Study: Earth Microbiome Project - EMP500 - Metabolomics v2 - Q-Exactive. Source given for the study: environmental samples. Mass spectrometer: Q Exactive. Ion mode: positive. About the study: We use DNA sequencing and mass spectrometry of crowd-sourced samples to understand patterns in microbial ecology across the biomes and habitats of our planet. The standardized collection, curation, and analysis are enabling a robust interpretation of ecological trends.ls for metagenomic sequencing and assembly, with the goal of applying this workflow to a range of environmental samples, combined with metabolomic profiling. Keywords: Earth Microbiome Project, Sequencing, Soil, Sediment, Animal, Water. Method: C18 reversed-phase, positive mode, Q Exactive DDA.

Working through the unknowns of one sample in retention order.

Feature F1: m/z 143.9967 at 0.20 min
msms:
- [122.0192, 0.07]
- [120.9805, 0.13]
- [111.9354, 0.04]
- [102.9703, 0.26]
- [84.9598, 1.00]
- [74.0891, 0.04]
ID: Reads as inorganic or metal-containing ion.

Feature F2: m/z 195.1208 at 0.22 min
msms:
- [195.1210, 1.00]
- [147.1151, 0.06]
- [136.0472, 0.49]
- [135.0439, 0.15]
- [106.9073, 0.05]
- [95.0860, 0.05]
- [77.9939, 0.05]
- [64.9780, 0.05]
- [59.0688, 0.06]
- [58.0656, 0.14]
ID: Ion formula C11H16NO2+; adduct and structure open. The selected precursor is its M+1 isotope peak.

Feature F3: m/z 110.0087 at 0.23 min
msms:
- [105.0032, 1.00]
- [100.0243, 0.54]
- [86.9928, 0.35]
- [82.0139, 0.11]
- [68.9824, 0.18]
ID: Likely magnesium adduct ion: MgC3H4NO2+.

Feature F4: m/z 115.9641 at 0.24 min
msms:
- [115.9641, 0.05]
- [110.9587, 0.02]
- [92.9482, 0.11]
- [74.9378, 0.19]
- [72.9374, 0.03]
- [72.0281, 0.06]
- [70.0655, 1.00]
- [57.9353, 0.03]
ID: Likely nickel adduct ion: NiC2H4NO+. This scan alone may not settle the call.

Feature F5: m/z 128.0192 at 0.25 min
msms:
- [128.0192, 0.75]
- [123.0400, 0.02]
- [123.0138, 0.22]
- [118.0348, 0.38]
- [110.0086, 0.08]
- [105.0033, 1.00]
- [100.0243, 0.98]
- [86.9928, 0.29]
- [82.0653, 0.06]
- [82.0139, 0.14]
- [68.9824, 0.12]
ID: Likely magnesium adduct ion: MgC3H6NO3+.

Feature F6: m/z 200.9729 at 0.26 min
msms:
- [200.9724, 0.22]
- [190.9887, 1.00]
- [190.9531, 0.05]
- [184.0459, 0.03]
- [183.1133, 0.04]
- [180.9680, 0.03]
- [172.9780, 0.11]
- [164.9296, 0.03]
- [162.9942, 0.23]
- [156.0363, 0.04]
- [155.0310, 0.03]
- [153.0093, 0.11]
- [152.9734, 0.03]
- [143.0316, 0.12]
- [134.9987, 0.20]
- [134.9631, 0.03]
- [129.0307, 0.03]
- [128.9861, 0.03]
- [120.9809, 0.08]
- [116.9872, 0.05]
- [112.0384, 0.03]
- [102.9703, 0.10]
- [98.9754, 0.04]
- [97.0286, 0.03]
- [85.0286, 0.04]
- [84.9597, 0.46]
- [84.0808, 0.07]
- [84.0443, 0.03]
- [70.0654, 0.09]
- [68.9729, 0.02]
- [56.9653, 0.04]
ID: Likely calcium adduct ion: CaC8H3NO3+.

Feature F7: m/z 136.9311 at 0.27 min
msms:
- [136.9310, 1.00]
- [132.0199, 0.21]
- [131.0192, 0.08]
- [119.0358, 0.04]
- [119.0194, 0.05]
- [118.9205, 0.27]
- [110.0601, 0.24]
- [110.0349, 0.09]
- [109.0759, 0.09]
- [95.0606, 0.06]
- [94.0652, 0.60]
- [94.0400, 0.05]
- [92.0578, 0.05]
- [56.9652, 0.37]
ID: Mass differences fit H2O to 118.9205, HPO3 to 56.9652.

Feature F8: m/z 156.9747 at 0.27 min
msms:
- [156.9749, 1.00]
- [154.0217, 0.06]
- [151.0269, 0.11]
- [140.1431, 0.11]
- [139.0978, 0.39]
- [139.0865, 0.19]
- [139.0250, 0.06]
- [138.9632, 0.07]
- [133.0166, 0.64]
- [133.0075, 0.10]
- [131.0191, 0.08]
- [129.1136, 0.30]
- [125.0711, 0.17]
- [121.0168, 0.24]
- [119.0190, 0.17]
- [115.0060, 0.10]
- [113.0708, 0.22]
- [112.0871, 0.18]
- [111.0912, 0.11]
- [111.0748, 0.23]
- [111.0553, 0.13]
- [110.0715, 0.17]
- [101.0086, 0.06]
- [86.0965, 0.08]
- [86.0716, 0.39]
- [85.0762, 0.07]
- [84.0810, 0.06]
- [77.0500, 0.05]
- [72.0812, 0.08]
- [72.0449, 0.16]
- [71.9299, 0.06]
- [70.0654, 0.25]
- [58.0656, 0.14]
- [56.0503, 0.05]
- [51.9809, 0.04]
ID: Mass differences fit H2O to 138.9632.
